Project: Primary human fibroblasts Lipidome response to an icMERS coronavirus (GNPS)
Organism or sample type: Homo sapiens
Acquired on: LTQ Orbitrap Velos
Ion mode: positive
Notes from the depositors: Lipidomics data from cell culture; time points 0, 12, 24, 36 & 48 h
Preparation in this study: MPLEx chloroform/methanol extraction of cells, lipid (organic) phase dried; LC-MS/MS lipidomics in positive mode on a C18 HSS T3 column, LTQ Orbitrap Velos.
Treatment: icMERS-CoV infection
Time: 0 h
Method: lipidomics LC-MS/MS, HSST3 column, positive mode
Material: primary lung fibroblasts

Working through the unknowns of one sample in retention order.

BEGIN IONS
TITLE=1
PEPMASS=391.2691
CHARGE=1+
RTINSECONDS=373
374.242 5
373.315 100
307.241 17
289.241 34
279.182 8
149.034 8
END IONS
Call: Ion formula C21H35N4O3+; adduct and structure open. A better scan would help confirm this. Much of the strong signal is not assigned to this ion.

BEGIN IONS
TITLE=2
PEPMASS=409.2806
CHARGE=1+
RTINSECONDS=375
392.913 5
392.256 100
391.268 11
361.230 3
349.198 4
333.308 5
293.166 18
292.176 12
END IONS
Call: Mass differences fit NH3 to 392.256, H2O to 391.268. Candidate ion formulas, none certain: C21H37N4O4+, score 0.84.

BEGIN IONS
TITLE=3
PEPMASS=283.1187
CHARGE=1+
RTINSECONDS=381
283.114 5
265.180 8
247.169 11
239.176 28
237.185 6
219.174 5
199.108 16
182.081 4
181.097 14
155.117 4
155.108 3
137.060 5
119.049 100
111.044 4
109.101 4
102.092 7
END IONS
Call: C14H19O6+; most likely C14H18O6 as [M+H]+. No structure assigned.
Peaks:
m/z 119.049 C8H7O+
m/z 137.060 C8H9O2+

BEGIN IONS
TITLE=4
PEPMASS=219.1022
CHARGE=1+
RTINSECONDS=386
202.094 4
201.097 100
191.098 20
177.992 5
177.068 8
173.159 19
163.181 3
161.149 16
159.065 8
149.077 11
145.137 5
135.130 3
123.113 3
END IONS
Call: Ion formula C13H15O3+; adduct and structure open. A better scan would help confirm this. Much of the strong signal is not assigned to this ion.

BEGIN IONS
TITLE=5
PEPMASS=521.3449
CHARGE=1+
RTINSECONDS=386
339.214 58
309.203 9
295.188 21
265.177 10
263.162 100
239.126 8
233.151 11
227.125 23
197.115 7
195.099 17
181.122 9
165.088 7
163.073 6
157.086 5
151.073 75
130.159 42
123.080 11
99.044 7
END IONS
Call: Low-mass fragments fit 130.159 C8H20N+, 99.044 C5H7O2+.

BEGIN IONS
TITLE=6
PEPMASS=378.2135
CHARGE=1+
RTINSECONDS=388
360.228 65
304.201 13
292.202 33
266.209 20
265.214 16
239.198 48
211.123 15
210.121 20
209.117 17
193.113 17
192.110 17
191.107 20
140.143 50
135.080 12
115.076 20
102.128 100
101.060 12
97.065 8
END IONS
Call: Low-mass fragments fit 140.143 C9H18N+, 102.128 C6H16N+, 101.060 C5H9O2+, 97.065 C6H9O+.

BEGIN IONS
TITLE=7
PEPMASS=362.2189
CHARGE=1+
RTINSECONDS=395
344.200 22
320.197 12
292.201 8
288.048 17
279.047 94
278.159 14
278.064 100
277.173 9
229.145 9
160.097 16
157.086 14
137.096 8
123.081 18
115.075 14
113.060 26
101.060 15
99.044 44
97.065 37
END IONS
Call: Tentative composition C17H32NO7+. A better scan would help confirm this.

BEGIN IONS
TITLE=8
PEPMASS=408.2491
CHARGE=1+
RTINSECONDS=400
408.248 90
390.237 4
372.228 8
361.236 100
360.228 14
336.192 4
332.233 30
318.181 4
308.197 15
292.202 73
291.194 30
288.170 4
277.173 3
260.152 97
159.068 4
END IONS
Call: Candidate ion formulas, none certain: C21H34N3O5+, score 0.33.

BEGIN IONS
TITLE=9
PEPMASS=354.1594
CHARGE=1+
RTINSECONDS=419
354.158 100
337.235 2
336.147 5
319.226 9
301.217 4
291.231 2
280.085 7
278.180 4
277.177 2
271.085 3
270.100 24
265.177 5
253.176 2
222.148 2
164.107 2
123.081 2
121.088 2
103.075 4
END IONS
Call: Mass differences fit H2O to 336.147.

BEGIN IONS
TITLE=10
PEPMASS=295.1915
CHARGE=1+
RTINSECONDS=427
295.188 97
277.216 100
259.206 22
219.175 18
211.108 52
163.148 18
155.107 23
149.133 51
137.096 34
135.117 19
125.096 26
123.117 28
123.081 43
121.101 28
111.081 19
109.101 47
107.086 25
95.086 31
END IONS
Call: Mass differences fit C5H8O4 to 163.148, C6H10O4 to 149.133. Low-mass fragments fit 163.148 C12H19+, 149.133 C11H17+, 135.117 C10H15+, 123.117 C9H15+, 121.101 C9H13+, 111.081 C7H11O+, 109.101 C8H13+, 107.086 C8H11+, 95.086 C7H11+.

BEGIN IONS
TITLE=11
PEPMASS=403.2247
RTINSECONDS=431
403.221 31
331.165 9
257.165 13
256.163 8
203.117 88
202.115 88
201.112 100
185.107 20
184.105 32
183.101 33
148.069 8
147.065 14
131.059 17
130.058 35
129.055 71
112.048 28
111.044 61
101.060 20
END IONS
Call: Reads as magnesium adduct ion (MgC16H35N4O4S+).

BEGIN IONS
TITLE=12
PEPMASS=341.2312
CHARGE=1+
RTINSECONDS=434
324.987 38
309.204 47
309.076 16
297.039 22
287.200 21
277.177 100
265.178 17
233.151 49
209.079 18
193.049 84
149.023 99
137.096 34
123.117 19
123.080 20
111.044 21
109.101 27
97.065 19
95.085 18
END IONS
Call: Mass differences fit CH4O to 309.204, 3 H2O to 287.200. Low-mass fragments fit 123.117 C9H15+, 109.101 C8H13+, 95.085 C7H11+.

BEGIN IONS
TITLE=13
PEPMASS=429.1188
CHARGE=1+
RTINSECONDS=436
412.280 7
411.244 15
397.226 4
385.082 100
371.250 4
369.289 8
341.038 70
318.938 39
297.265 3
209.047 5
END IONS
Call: Tentative composition C22H21O9+. A better scan would help confirm this. Much of the strong signal is not assigned to this ion.

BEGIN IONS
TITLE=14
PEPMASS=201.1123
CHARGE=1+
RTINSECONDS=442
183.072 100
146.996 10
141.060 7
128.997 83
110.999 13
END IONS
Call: Ion formula C10H17O4+; adduct and structure open. A better scan would help confirm this. Much of the strong signal is not assigned to this ion.

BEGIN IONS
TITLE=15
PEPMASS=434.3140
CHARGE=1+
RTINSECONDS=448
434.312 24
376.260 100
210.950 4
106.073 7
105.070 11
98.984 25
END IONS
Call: Low-mass fragments fit 105.070 C8H9+.

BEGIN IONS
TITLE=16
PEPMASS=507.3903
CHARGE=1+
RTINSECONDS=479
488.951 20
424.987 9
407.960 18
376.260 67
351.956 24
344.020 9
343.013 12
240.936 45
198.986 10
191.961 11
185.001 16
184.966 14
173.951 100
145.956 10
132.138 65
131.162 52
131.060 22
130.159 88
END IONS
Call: Low-mass fragments fit 132.138 C7H18NO+, 131.060 C8H7N2+, 130.159 C8H20N+.

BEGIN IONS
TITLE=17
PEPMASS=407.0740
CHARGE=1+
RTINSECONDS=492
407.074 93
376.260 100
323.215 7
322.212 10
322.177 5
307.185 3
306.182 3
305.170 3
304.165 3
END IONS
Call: Tentative composition C20H16NaO8+. Another ion of the same compound would help confirm this.

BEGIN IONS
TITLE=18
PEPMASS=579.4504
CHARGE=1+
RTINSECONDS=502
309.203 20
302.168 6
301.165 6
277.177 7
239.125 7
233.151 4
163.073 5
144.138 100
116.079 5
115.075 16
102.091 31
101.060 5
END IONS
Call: Candidate ion formulas, none certain: C30H64N2O6P+, score 0.30.

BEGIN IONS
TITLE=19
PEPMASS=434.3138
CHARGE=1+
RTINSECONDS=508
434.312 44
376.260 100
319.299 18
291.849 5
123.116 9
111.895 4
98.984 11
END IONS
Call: Low-mass fragments fit 123.116 C9H15+.

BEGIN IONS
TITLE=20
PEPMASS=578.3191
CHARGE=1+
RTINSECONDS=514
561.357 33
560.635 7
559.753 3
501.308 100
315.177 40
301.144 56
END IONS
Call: C27H48NO12+; most likely C27H44O12 as [M+NH4]+. No structure assigned. A better scan would help confirm this.
Peaks:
m/z 301.144 C18H21O4+
m/z 501.308 C26H45O9+

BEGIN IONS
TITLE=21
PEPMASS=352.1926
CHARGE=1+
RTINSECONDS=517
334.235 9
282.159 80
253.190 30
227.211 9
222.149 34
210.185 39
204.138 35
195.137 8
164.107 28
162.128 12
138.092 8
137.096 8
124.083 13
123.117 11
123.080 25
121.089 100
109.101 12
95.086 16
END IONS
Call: Low-mass fragments fit 162.128 C11H16N+, 123.117 C9H15+, 109.101 C8H13+, 95.086 C7H11+.

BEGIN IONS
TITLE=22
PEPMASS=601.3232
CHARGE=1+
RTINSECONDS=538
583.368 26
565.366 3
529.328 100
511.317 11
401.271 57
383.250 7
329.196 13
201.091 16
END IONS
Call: Ion formula C30H49O12+; adduct and structure open. A better scan would help confirm this. Much of the strong signal is not assigned to this ion.

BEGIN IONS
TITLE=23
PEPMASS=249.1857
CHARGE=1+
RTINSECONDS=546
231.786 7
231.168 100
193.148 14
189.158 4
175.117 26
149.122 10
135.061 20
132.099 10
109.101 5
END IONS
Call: Ion formula C16H25O2+; adduct and structure open. A better scan would help confirm this. Much of the strong signal is not assigned to this ion.

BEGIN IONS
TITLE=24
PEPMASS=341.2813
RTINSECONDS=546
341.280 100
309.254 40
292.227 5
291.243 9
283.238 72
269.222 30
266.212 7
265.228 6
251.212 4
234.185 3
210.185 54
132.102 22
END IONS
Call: Mass differences fit CH4O to 309.254. Candidate ion formulas, none certain: C19H37N2O3+, score 0.78. Top candidate: [M+H]+ of C19H36N2O3. If C19H37N2O3+: fragments: 309.254 C18H33N2O2+, 292.227 C18H30NO2+, 291.243 C18H31N2O+, 283.238 C16H31N2O2+, 269.222 C15H29N2O2+, 266.212 C16H28NO2+, 265.228 C16H29N2O+, 251.212 C15H27N2O+, 210.185 C13H24NO+, 132.102 C6H14NO2+.

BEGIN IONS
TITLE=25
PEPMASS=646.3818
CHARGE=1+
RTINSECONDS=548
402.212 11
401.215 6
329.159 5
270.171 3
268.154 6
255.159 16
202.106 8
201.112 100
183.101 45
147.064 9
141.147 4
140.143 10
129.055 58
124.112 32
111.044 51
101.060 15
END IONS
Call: Tentative composition C32H56NO12+.
Peaks:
m/z 101.060 C5H9O2+
m/z 111.044 C6H7O2+
m/z 129.055 C6H9O3+
m/z 147.064 C6H11O4+
m/z 183.101 C10H15O3+
m/z 201.112 C10H17O4+
m/z 255.159 C14H23O4+
m/z 268.154 C14H22NO4+
m/z 329.159 C16H25O7+
m/z 402.212 C19H32NO8+
